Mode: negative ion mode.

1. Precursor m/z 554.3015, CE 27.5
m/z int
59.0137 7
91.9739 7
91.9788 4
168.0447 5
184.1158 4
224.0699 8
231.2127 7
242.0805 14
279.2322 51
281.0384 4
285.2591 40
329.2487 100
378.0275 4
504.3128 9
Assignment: Tentatively the lipid LPC 18:2 (C26H50NO7P, [M+Cl]-). (p = 0.66) The spectrum may be mixed. tR 166 s.
Peak assignments: 285.2591 C21H33-; 279.2322 C18H31O2-; 231.2127 C17H27-; 59.0137 C2H3O2-

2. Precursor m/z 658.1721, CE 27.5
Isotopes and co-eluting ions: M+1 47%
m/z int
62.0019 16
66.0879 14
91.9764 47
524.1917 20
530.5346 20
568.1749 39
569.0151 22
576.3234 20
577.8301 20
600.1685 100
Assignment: Candidate ion formulas, none certain: C38H28NO10-, score 0.26. tR 224 s.

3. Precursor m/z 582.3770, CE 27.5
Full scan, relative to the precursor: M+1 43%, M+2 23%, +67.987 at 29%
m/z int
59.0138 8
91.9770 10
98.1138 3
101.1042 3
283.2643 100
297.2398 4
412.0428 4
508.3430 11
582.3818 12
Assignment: Likely the lipid LPC 18:0 (C26H54NO7P, [M+CH3COO]-). (p = 0.76). tR 234 s.
Peak assignments: 582.3818 C28H57NO9P- precursor; 508.3430 C25H51NO7P-; 283.2643 C18H35O2-; 59.0138 C2H3O2-

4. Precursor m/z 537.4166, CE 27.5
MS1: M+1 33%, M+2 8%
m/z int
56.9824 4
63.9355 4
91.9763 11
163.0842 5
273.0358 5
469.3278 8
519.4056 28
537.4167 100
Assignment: Tentative composition C32H57O6-. (p = 0.54). tR 266 s.
Peak assignments: 537.4167 C32H57O6- precursor; 519.4056 C32H55O5-

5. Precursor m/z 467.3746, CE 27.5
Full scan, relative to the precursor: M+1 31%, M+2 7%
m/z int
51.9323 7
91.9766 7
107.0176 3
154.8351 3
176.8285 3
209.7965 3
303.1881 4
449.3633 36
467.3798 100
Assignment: Losses from the precursor: H2O to 449.3633. Candidate ion formulas, none certain: C28H51O5-, score 0.81; C29H47N4O-, score 0.18. If right, neutral C28H52O5, [M-H]-. tR 268 s.

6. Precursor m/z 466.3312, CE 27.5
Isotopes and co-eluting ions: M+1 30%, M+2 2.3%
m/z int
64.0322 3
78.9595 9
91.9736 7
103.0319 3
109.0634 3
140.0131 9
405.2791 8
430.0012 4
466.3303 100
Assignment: Tentative composition C23H49NO6P-. A better scan would help confirm this. (p = 0.69). tR 269 s.
Peak assignments: 466.3303 C23H49NO6P- precursor; 405.2791 C21H42O5P-; 140.0131 C2H7NO4P-; 78.9595 O3P-

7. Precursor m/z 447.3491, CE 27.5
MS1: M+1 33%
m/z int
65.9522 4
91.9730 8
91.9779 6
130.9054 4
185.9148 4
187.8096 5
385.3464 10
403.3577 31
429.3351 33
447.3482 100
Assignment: Tentative composition C28H47O4-. tR 272 s.

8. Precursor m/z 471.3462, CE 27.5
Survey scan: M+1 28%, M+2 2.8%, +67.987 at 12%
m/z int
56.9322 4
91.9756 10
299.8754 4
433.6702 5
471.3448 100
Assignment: Tentative composition C28H48NaO4-. Another ion of the same compound would help confirm this. tR 280 s.

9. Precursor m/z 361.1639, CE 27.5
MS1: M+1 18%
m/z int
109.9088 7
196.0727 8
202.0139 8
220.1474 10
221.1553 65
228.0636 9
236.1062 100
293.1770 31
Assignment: C18H26NaO6-; most likely C17H26O4 as [M-H+HCOONa]-. No structure assigned. Another ion of the same compound would help confirm this. (p = 0.83). tR 284 s.
Peak assignments: 293.1770 C17H25O4-; 221.1553 C14H21O2-

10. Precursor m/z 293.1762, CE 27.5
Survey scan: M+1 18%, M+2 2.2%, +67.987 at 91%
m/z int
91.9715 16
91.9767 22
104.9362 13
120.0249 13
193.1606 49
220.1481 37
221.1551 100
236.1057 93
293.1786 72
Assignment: [M-H]- of C17H26O4; probably CC(C)(C)C1=CC(O)(CCC(=O)O)C=C(C(C)(C)C)C1=O or a near isomer. (p = 0.79). tR 284 s.
Peak assignments: 293.1786 C17H25O4- precursor; 221.1551 C14H21O2-; 193.1606 C13H21O-
Ranked candidates for C17H26O4 [M-H]-: CC(C)(C)C1=CC(O)(CCC(=O)O)C=C(C(C)(C)C)C1=O, p=42%; other, p=58%

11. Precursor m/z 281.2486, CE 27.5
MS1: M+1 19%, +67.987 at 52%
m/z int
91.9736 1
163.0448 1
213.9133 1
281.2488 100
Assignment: The ion is C18H33O2-. tR 289 s.

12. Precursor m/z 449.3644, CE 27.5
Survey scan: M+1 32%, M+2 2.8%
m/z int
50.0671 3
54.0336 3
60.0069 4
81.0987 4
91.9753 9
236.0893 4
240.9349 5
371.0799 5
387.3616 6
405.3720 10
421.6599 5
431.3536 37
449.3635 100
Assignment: Tentatively the lipid FA 28:3;O2 (C28H50O4, [M-H]-). A better scan would help confirm this. (p = 0.69). tR 293 s.
Peak assignments: 449.3635 C28H49O4- precursor; 431.3536 C28H47O3-; 405.3720 C27H49O2-; 387.3616 C27H47O-

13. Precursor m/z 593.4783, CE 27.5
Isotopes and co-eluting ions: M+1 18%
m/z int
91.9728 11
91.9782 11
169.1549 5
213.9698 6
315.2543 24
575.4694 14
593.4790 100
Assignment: Tentative composition C36H65O6-. (p = 0.63). tR 302 s.
Peak assignments: 593.4790 C36H65O6- precursor; 575.4694 C36H63O5-; 315.2543 C18H35O4-

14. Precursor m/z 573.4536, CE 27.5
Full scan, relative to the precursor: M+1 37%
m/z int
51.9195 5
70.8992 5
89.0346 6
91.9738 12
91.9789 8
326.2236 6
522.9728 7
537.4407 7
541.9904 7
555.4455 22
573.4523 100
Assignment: Tentative composition C36H61O5-. tR 325 s.

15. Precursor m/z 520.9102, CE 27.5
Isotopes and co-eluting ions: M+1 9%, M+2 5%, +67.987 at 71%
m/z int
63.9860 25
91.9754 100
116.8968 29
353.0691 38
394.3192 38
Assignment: Reads as inorganic or metal-containing ion. (p = 0.65). tR 353 s.

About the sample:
Species: Mus musculus
Acquired on: Thermo Q Exactive Orbitrap
Run details: medium: high-fat diet; material: blood plasma; treatment: vehicle; chromatography: Reversed phase; Thermo Acclaim C30 (150 x 2.1mm,3um)
Data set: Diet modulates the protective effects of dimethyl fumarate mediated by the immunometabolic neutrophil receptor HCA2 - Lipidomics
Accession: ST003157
